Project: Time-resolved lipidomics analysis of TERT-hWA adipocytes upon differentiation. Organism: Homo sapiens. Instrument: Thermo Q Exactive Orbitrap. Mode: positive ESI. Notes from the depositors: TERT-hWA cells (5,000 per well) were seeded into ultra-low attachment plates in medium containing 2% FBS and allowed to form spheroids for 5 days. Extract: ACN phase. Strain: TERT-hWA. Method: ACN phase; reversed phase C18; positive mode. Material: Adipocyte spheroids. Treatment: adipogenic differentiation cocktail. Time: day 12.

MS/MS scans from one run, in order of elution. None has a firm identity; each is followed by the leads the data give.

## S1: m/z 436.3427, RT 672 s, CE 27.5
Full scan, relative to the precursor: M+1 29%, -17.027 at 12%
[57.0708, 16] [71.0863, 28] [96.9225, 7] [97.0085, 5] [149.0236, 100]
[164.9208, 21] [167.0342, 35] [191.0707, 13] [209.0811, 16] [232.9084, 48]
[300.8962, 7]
[M+NH4]+ of C26H42O4; a weak lead is Diisononyl phthalate, CC(C)CCCCCCOC(=O)c1ccccc1C(=O)OCCCCCCC(C)C or something close to it. Class: Benzene and substituted derivatives. Estimated probability 0.68.
Ranked candidates for C26H42O4 [M+NH4]+: Diisononyl phthalate, CC(C)CCCCCCOC(=O)c1ccccc1C(=O)OCCCCCCC(C)C: 27%; 3-O-pentadecyl 1-O-propyl benzene-1,3-dicarboxylate, CCCCCCCCCCCCCCCOC(=O)c1cccc(C(=O)OCCC)c1: 3%; Dinonyl phthalate, CCCCCCCCCOC(=O)c1ccccc1C(=O)OCCCCCCCCC: 3%; Octyl decyl phthalate, CCCCCCCCCCOC(=O)c1ccccc1C(=O)OCCCCCCCC: 3%; none of these: 64%
Fragment ions: 57.0708 C4H9+; 71.0863 C5H11+; 149.0236 C8H5O3+; 167.0342 C8H7O4+; 191.0707 C11H11O3+; 209.0811 C11H13O4+

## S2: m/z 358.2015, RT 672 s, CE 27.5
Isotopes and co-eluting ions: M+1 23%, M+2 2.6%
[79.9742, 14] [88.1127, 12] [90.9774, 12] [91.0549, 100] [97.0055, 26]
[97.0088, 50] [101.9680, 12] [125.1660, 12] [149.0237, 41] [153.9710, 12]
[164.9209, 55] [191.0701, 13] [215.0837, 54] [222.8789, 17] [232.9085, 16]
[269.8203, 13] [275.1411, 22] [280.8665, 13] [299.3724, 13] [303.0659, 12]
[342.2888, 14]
Ion formula probably C21H28NO4+. This scan alone may not settle the call. Much of the strong signal is not assigned to this ion.

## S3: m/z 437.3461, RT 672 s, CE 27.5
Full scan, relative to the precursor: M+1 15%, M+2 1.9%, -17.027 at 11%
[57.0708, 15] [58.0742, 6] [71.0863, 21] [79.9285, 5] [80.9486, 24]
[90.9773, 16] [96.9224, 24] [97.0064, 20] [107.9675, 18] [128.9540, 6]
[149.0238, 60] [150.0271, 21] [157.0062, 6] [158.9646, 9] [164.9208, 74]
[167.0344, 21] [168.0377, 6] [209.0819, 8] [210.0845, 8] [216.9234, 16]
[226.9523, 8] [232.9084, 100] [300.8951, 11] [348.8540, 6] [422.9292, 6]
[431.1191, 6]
Ion formula C26H46NO4+; adduct and structure open. The selected precursor is its M+1 isotope peak.

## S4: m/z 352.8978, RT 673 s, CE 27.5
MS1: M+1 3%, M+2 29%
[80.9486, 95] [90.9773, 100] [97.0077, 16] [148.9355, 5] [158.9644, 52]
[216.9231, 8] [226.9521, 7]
Reads as inorganic or metal-containing ion. Estimated probability 0.80.

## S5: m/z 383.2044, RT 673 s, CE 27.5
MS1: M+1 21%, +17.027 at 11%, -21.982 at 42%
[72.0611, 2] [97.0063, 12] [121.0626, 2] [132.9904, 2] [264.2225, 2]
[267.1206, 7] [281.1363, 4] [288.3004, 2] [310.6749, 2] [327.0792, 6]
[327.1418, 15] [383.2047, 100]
[M+Na]+ of C18H32O7; best candidate, uncertain: Tributyl citrate, CCCCOC(=O)CC(O)(CC(=O)OCCCC)C(=O)OCCCC. Class: Carboxylic acids and derivatives. Estimated probability 0.56.
Ranked candidates for C18H32O7 [M+Na]+: Tributyl citrate, CCCCOC(=O)CC(O)(CC(=O)OCCCC)C(=O)OCCCC: 56%; tris(2-methylpropyl) 2-hydroxypropane-1,2,3-tricarboxylate, CC(C)COC(=O)CC(O)(CC(=O)OCC(C)C)C(=O)OCC(C)C: 7%; none of these: 37%
Fragment ions: 121.0626 C6H10NaO+; 267.1206 C12H20NaO5+; 281.1363 C13H22NaO5+; 327.1418 C14H24NaO7+; 383.2047 C18H32NaO7+ (precursor)

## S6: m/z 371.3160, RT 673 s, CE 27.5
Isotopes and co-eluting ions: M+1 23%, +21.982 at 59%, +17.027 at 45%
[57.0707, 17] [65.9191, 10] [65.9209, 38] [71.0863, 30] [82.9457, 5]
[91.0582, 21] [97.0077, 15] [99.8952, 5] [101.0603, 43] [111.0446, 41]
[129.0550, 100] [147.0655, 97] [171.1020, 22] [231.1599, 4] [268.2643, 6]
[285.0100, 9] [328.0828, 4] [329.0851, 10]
[M+H]+ of C22H42O4, probably Di(2-ethylhexyl) adipate, CCCCC(CC)COC(=O)CCCCC(=O)OCC(CC)CCCC. Class: Fatty Acyls. Estimated probability 0.86.
Ranked candidates for C22H42O4 [M+H]+: Di(2-ethylhexyl) adipate, CCCCC(CC)COC(=O)CCCCC(=O)OCC(CC)CCCC: 86%; none of these: 14%
Fragment ions: 57.0707 C4H9+ (piece *CCCC); 71.0863 C5H11+; 101.0603 C5H9O2+; 111.0446 C6H7O2+; 129.0550 C6H9O3+; 147.0655 C6H11O4+; 171.1020 C9H15O3+; 231.1599 C12H23O4+

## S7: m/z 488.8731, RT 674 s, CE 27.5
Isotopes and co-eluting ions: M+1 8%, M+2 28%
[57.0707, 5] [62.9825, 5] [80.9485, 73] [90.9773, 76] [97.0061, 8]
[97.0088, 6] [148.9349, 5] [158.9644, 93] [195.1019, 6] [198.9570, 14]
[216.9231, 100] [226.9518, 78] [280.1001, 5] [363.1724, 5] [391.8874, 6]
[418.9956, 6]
Reads as inorganic or metal-containing ion. Estimated probability 0.80.

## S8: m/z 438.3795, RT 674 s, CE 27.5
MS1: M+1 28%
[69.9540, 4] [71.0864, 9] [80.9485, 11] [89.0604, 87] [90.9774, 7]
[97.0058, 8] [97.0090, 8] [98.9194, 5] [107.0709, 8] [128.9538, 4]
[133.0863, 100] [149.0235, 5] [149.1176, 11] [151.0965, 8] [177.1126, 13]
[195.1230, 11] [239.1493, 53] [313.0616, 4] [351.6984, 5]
C23H52NO6+; most likely C23H48O6 as [M+NH4]+. No structure assigned. Class: Organooxygen compounds. Estimated probability 0.87.
Ranked candidates for C23H48O6 [M+NH4]+: 2-[2-[2-[2-(2-tridecoxyethoxy)ethoxy]ethoxy]ethoxy]ethanol, CCCCCCCCCCCCCOCCOCCOCCOCCOCCO: 13%; CCCCCCCCCCCC(C)OCCOCCOCCOCCOCCO (in silico): 8%; CCCCCCCC(CCCCC)OCCOCCOCCOCCOCCO: 3%; none of these: 76%
Fragment ions: 71.0864 C5H11+; 107.0709 C4H11O3+; 149.1176 C7H17O3+; 151.0965 C6H15O4+; 195.1230 C8H19O5+; 239.1493 C10H23O6+

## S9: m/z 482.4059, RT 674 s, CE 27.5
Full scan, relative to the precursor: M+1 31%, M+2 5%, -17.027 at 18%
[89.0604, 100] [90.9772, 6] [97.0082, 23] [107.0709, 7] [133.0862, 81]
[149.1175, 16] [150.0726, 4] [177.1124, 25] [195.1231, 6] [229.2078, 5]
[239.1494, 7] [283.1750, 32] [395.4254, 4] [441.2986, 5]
C25H56NO7+; most likely C25H52O7 as [M+NH4]+. No structure assigned. Class: Organooxygen compounds. Estimated probability 0.89.
Ranked candidates for C25H52O7 [M+NH4]+: CCCCCCCCCCCCCOCCOCCOCCOCCOCCOCCO: 27%; CCCCCCCCCCCC(C)OCCOCCOCCOCCOCCOCCO (in silico): 8%; none of these: 65%
Fragment ions: 107.0709 C4H11O3+; 149.1175 C7H17O3+; 195.1231 C8H19O5+; 239.1494 C10H23O6+; 283.1750 C12H27O7+

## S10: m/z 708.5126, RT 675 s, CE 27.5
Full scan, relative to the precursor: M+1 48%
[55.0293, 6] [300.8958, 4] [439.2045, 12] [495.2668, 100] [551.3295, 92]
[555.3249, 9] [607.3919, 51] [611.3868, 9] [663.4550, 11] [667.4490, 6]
Mass differences fit C2H7N to 663.4550. Candidate ion formulas, none certain: C44H71NO4P+ (66% of fragment height). The first would be C44H70NO4P as [M+H]+. Assuming C44H71NO4P+: main product ions: 663.4550 C42H64O4P+, 607.3919 C38H56O4P+, 551.3295 C34H48O4P+, 495.2668 C30H40O4P+, 439.2045 C26H32O4P+.

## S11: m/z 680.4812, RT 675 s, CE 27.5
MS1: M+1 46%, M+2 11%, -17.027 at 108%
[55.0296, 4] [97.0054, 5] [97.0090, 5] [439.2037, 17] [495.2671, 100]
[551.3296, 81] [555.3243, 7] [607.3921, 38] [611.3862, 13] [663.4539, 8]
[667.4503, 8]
[M+NH4]+ of C42H63O4P; best candidate, uncertain: Tris(2,4-di-tert-butylphenyl)phosphate, CC(C)(C)c1ccc(OP(=O)(Oc2ccc(C(C)(C)C)cc2C(C)(C)C)Oc2ccc(C(C)(C)C)cc2C(C)(C)C)c(C(C)(C)C)c1. Class: Organic phosphoric acids and derivatives. Estimated probability 0.64.
Ranked candidates for C42H63O4P [M+NH4]+: Tris(2,4-di-tert-butylphenyl)phosphate, CC(C)(C)c1ccc(OP(=O)(Oc2ccc(C(C)(C)C)cc2C(C)(C)C)Oc2ccc(C(C)(C)C)cc2C(C)(C)C)c(C(C)(C)C)c1: 64%; none of these: 36%
Fragment ions: 97.0054 CH6O3P+; 439.2037 C26H32O4P+; 495.2671 C30H40O4P+; 551.3296 C34H48O4P+; 607.3921 C38H56O4P+; 663.4539 C42H64O4P+

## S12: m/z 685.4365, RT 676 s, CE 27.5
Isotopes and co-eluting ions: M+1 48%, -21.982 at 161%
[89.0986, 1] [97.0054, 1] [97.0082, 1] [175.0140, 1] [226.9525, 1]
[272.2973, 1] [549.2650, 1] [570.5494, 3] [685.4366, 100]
Ion formula C42H63NaO4P+; adduct and structure open. This ion alone may not settle the call.

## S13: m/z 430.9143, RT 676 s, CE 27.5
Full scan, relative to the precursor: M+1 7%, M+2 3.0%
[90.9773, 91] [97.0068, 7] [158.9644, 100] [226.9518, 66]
Reads as salt cluster ion (C6H6O12Na7+). Estimated probability 0.84.

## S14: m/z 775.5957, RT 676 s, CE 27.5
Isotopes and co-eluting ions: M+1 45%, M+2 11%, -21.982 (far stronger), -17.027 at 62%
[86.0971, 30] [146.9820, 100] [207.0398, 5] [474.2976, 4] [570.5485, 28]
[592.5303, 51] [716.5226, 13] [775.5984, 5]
Mass differences fit C3H9N to 716.5226. By mass alone: 86.0971 C5H12N+. Commonly read as 86.0971 (leucine or isoleucine immonium), though other structures fit.

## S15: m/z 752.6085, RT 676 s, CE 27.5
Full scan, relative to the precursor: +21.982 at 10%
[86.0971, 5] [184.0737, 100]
By mass alone: 86.0971 C5H12N+.

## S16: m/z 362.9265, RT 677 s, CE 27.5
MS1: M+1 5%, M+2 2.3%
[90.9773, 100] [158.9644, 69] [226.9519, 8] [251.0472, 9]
Reads as salt cluster ion (C5H5O10Na6+). Estimated probability 0.94.
